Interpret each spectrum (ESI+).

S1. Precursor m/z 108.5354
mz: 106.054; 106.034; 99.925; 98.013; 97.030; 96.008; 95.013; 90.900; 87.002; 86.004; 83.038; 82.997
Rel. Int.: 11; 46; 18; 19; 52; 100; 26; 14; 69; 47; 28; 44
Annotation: Not annotated. tR 212 s.

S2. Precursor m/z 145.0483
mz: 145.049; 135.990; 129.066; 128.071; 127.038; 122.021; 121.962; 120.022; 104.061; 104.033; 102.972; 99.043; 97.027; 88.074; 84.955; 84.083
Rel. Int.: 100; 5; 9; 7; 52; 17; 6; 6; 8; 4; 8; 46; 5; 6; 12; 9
ion: precursor; -; -; -; C6H7O3+ (loss of H2O); -; -; -; -; -; -; C5H7O2+ (loss of CH2O2); C5H5O2+ (loss of CH4O2); -; -; -
Annotation: Ion formula probably C6H9O4+. tR 218 s.

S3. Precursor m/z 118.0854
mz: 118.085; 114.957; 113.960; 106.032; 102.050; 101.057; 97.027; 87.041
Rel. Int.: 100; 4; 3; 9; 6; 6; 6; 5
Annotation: Ion formula probably C5H12NO2+. tR 209 s.

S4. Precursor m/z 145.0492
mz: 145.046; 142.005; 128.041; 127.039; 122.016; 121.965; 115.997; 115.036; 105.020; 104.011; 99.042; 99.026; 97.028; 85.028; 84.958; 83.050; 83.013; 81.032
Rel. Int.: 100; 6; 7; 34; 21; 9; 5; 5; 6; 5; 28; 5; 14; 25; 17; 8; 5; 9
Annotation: Losses from the precursor: H2O to 127.039, C2H4O2 to 85.028. Low-mass fragments fit 85.028 C4H5O2+, 83.013 C4H3O2+. tR 186 s.

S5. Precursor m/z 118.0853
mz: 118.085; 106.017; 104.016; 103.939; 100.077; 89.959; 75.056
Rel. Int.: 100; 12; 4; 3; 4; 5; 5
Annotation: Ion formula probably C5H12NO2+. This scan alone may not settle the call. tR 206 s.

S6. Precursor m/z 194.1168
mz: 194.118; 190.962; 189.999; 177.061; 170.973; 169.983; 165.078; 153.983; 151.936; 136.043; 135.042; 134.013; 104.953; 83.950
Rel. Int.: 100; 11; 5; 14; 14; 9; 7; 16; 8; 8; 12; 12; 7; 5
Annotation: Ion formula probably C11H16NO2+. This scan alone may not settle the call. tR 179 s.

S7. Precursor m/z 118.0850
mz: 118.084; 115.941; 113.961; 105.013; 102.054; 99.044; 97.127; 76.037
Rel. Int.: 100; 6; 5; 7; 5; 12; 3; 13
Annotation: Losses from the precursor: C3H6 to 76.037. Low-mass fragments fit 102.054 C4H8NO2+. tR 208 s.

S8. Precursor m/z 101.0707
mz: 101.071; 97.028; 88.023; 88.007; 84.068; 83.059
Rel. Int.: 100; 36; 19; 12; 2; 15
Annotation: Ion formula probably C4H9N2O+. tR 207 s.

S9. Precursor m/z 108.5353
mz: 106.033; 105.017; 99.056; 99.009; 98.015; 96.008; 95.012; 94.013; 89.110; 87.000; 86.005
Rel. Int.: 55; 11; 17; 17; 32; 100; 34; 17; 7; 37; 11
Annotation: Unassigned. tR 192 s.

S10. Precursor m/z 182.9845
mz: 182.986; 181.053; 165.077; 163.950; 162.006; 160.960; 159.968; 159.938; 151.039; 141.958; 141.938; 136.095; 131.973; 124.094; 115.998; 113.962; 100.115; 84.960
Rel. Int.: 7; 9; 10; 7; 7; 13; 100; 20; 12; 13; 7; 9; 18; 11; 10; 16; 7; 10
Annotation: Likely inorganic or metal-containing ion. This scan alone may not settle the call. tR 172 s.

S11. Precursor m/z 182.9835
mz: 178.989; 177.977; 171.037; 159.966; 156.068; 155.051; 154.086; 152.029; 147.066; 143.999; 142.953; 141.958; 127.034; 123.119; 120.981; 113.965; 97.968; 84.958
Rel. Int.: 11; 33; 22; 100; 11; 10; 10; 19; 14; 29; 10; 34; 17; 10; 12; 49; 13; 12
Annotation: Likely inorganic or metal-containing ion. This scan alone may not settle the call. tR 169 s.

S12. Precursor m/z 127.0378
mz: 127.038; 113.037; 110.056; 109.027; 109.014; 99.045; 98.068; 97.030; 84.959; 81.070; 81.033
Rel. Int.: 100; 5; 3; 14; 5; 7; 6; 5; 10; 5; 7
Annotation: Ion formula probably C6H7O3+. This scan alone may not settle the call. tR 224 s.

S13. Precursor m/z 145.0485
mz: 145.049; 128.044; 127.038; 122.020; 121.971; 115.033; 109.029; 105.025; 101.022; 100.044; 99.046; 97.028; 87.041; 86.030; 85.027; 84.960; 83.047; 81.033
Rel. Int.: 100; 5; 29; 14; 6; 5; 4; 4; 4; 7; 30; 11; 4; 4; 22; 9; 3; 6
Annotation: Ion formula C6H9O4+; adduct and structure open. This scan alone may not settle the call. tR 249 s.

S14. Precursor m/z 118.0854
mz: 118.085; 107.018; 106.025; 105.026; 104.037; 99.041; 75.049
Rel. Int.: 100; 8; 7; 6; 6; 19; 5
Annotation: Ion formula probably C5H12NO2+. This scan alone may not settle the call. tR 207 s.

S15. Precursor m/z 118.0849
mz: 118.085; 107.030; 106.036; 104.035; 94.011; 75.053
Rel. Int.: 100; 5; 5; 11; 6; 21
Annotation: Ion formula probably C5H12NO2+. This scan alone may not settle the call. tR 174 s.

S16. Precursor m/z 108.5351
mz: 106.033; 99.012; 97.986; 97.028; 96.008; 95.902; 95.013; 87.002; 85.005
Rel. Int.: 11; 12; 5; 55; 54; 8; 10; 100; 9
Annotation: Unknown. tR 183 s.

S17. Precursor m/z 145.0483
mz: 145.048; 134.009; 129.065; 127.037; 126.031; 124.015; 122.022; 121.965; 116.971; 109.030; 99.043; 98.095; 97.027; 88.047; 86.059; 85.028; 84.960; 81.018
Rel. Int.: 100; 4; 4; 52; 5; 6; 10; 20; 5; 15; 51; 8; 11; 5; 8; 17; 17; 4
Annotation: Losses from the precursor: H2O to 127.037, CH2O2 to 99.043, C2H4O2 to 85.028. Low-mass fragments fit 85.028 C4H5O2+. tR 219 s.

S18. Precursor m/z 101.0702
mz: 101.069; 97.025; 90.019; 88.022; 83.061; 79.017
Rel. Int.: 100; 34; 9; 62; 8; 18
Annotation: Likely formula C4H8N2O ([M+H]+, ion C4H9N2O+). tR 243 s.

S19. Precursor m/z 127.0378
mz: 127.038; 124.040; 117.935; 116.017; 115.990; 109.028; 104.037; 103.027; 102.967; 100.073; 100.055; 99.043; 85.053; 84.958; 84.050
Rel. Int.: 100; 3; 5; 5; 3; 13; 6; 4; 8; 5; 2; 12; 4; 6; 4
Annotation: Ion formula C6H7O3+; adduct and structure open. This scan alone may not settle the call. tR 195 s.

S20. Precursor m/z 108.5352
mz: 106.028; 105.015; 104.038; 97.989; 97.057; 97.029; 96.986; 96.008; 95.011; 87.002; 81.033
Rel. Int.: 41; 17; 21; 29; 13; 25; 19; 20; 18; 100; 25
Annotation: No confident match or formula. tR 178 s.

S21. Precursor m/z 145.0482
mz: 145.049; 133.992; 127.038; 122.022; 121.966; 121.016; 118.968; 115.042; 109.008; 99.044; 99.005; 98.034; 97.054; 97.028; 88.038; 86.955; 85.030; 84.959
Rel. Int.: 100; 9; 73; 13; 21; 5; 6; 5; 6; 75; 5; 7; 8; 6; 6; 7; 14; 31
ion: precursor; -; C6H7O3+ (loss of H2O); -; -; -; -; -; -; C5H7O2+ (loss of CH2O2); -; -; -; C5H5O2+ (loss of CH4O2); -; -; -; -
Annotation: Ion formula probably C6H9O4+. This scan alone may not settle the call. tR 187 s.

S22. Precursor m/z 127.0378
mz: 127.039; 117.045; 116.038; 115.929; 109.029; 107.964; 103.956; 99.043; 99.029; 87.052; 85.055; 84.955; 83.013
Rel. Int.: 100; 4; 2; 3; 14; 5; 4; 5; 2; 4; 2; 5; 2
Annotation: Ion formula probably C6H7O3+. This scan alone may not settle the call. tR 227 s.

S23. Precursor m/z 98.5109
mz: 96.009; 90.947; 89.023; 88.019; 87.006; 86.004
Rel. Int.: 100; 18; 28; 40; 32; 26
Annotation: Unassigned. tR 228 s.

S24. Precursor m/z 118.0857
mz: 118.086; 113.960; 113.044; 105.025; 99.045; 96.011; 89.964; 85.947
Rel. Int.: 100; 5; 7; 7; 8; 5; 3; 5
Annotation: Ion formula probably C5H12NO2+. This scan alone may not settle the call. tR 175 s.

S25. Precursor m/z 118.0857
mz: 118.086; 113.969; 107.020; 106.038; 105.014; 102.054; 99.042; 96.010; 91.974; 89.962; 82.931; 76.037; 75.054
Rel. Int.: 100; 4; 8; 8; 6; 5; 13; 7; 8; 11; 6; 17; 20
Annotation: Ion formula probably C5H12NO2+. This scan alone may not settle the call. tR 186 s.

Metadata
Organism or sample type: Homo sapiens
Acquired on: maXis
Sample metadata: blank or medium control
Method: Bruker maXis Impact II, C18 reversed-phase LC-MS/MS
Extract: ethyl acetate and methanol
Material: sputum
Clinical group: cystic fibrosis
Data set: Longitudinal CF Sputum Samples
